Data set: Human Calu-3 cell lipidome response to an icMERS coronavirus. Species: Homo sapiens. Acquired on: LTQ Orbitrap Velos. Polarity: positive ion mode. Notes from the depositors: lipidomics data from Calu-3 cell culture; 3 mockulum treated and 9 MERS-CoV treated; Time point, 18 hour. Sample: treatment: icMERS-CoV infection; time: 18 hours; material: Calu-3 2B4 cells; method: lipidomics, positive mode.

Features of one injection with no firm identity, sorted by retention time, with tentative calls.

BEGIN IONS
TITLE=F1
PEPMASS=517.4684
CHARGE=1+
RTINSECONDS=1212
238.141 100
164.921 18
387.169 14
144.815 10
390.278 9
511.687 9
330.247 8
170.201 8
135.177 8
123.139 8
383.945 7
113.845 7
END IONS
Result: Tentative composition C31H62N2NaO2+. This ion alone may not settle the call.

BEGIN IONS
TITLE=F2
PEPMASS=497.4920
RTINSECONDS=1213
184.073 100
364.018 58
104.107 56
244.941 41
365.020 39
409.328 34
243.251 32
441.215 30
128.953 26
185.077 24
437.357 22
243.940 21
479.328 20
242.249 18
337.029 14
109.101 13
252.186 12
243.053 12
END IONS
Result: By mass alone: 109.101 C8H13+, 104.107 C5H14NO+. No confident formula. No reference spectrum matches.

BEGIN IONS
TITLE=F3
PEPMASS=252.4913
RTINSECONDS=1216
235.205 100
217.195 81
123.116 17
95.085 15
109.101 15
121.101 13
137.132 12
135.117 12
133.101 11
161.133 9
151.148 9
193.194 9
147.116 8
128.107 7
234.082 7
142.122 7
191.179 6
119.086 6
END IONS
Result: No confident formula. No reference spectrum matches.

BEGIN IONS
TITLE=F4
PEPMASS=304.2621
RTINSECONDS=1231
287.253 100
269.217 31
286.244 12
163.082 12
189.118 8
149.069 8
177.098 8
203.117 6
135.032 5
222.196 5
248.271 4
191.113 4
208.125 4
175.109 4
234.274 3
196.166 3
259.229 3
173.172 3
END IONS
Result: Tentative composition C20H34NO+. Some main peaks are unassigned, so the spectrum may be mixed.

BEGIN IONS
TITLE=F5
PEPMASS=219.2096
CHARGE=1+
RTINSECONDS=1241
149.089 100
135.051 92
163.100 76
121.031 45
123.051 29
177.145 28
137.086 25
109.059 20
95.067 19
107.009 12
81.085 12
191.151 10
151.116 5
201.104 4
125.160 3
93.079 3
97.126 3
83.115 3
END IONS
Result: Ion formula C16H27+; adduct and structure open. This scan alone may not settle the call. Some main peaks are unassigned, so the spectrum may be mixed.

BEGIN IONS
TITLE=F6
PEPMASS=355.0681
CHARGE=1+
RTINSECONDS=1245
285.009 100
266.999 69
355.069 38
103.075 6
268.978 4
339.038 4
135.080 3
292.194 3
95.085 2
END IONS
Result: Likely siloxane background ion.

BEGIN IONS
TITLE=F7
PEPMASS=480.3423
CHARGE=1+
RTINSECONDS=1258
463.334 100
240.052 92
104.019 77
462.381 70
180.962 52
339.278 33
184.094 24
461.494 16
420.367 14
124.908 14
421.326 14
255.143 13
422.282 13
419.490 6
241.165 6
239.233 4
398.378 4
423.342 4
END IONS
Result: Tentative composition C24H51NO6P+. This scan alone may not settle the call.

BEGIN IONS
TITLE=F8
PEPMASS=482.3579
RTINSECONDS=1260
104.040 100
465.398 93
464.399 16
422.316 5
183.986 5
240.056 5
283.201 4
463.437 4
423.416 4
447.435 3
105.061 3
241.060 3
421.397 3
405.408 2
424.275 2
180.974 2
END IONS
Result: Ion formula C24H53NO6P+; adduct and structure open. This scan alone may not settle the call. Some main peaks are unassigned, so the spectrum may be mixed.

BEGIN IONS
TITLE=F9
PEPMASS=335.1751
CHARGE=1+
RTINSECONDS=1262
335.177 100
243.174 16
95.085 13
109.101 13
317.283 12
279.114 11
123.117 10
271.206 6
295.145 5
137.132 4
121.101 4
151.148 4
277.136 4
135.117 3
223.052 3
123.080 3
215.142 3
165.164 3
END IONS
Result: Neutral losses: C4H8 to 279.114. By mass alone: 165.164 C12H21+, 151.148 C11H19+, 137.132 C10H17+, 135.117 C10H15+, 123.117 C9H15+, 123.080 C8H11O+, 121.101 C9H13+, 109.101 C8H13+, 95.085 C7H11+. Tentative formulas, best first: C20H28ClO2+ (93% of fragment height). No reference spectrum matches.

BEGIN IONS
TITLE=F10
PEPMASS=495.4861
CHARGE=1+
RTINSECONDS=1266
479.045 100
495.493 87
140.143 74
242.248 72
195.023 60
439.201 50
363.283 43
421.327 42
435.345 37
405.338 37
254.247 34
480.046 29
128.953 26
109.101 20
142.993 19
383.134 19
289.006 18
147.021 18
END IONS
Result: Tentative composition C31H63N2O2+.

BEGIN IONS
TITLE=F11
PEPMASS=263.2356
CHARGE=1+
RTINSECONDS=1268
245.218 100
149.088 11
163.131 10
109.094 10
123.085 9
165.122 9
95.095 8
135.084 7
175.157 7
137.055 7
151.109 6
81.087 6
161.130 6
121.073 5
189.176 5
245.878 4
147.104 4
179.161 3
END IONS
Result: Ion formula C18H31O+; adduct and structure open. This scan alone may not settle the call. Some main peaks are unassigned, so the spectrum may be mixed.

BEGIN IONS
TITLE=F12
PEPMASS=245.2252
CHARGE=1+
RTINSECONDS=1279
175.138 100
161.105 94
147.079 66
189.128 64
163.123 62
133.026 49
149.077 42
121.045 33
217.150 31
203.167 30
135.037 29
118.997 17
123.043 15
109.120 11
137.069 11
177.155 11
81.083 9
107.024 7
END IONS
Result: Tentative composition C18H29+. This ion alone may not settle the call. Some main peaks are unassigned, so the spectrum may be mixed.

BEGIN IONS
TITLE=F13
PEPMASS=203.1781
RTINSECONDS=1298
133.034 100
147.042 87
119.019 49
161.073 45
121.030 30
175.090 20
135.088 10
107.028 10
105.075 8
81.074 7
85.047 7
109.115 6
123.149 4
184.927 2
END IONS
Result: Ion formula C15H23+; adduct and structure open. This scan alone may not settle the call. Some main peaks are unassigned, so the spectrum may be mixed.

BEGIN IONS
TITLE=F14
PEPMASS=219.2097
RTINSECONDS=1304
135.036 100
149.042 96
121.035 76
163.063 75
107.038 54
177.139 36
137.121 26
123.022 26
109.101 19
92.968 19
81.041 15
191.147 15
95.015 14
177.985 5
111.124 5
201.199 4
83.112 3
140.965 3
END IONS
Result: Ion formula C16H27+; adduct and structure open. This scan alone may not settle the call. Some main peaks are unassigned, so the spectrum may be mixed.

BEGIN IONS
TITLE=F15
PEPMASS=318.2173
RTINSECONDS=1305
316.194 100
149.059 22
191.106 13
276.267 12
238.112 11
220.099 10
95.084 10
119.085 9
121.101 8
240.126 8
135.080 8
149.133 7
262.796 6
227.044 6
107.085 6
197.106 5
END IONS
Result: By mass alone: 149.133 C11H17+, 135.080 C9H11O+, 121.101 C9H13+, 119.085 C9H11+. No confident formula. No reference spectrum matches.

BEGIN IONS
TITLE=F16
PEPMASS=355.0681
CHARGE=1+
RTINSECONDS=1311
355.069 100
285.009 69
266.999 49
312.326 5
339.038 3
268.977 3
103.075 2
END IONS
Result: Likely siloxane background ion.

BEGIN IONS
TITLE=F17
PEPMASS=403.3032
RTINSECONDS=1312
283.263 100 C18H35O2+
284.266 37
343.181 28
149.059 22 C9H9O2+
109.101 19 C8H13+
123.116 16 C9H15+
347.141 10
135.117 10 C10H15+
121.101 9 C9H13+
255.120 9
123.080 9 C8H11O+
385.307 9
291.082 8
149.133 7 C11H17+
135.081 6 C9H11O+
197.078 6
362.346 6
395.011 6
END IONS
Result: Tentative composition C22H43O6+. This scan alone may not settle the call.
Possible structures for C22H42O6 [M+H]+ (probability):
- Span 40, CCCCCCCCCCCCCCCC(=O)OCC(O)C1OCC(O)C1O 0.12
- 2-[2-(2-hexadecanoyloxyethoxy)ethoxy]acetic acid, CCCCCCCCCCCCCCCC(=O)OCCOCCOCC(=O)O 0.03
- none of these 0.85

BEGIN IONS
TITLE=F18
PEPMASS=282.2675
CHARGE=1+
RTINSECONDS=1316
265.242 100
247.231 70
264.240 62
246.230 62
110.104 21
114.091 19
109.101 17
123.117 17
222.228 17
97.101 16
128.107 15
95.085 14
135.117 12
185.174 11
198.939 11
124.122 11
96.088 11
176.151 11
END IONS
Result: Neutral losses: NH3 to 265.242, H2O + NH3 to 247.231. No confident formula. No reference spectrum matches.

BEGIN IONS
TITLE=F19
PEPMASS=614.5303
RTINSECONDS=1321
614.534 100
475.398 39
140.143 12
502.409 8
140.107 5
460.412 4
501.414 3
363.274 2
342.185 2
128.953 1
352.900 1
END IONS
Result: Tentative formulas, best first: C36H72NO6+ (78% of fragment height); C40H72NOS+ (68% of fragment height). Assuming C36H72NO6+: fragments: 502.409 C28H56NO6+, 501.414 C29H57O6+, 475.398 C27H55O6+, 363.274 C19H39O6+. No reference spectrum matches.

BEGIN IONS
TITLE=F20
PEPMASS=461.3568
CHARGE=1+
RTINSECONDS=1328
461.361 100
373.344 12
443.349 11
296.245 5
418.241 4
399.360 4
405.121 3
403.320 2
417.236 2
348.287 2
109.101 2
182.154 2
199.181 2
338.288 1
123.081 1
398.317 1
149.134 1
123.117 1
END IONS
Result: Neutral losses: H2O to 443.349. By mass alone: 123.117 C9H15+, 123.081 C8H11O+, 109.101 C8H13+. No confident formula. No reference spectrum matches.

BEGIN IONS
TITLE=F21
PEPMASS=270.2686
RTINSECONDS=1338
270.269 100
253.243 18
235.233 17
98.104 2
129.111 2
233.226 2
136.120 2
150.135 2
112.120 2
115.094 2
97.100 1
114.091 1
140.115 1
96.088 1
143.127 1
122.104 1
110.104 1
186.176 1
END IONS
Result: Neutral losses: NH3 to 253.243, H2O + NH3 to 235.233. No confident formula. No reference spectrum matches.

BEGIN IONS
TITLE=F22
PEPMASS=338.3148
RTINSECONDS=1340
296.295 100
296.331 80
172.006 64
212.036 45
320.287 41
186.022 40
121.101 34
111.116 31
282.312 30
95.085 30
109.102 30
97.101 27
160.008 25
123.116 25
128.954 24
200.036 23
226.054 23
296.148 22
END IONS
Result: By mass alone: 123.116 C9H15+, 121.101 C9H13+, 111.116 C8H15+, 109.102 C8H13+, 97.101 C7H13+, 95.085 C7H11+. No confident formula. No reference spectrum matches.

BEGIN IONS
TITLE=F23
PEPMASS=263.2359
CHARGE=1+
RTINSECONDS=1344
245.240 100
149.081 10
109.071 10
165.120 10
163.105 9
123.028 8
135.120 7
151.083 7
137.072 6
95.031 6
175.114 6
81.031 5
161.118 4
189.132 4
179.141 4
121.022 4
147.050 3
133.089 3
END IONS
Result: Ion formula C18H31O+; adduct and structure open. This scan alone may not settle the call. Some main peaks are unassigned, so the spectrum may be mixed.

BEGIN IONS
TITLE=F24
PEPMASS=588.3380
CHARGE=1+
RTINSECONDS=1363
219.174 100 C15H23O+ from *Cc1cc(C(C)(C)C)c(O)c(C(C)(C)C)c1
152.006 77 C3H3N3NaO3+
370.173 71 C18H25N3NaO4+
588.340 31 precursor
241.156 16 C15H22NaO+
END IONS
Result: Likely CC(C)(C)c1cc(Cn2c(=O)[nH]c(=O)n(Cc3cc(C(C)(C)C)c(O)c(C(C)(C)C)c3)c2=O)cc(C(C)(C)C)c1O (C33H47N3O5, [M+Na]+). Likely class: Benzene and substituted derivatives.
Possible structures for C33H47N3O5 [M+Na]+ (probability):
- CC(C)(C)c1cc(Cn2c(=O)[nH]c(=O)n(Cc3cc(C(C)(C)C)c(O)c(C(C)(C)C)c3)c2=O)cc(C(C)(C)C)c1O 0.75
- none of these 0.25

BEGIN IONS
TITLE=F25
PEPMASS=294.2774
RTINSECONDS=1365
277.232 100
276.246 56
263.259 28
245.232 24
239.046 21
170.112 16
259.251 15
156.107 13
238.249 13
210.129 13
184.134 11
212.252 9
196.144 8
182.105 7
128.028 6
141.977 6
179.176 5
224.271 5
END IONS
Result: Ion formula C19H36NO+; adduct and structure open. This scan alone may not settle the call. Some main peaks are unassigned, so the spectrum may be mixed.
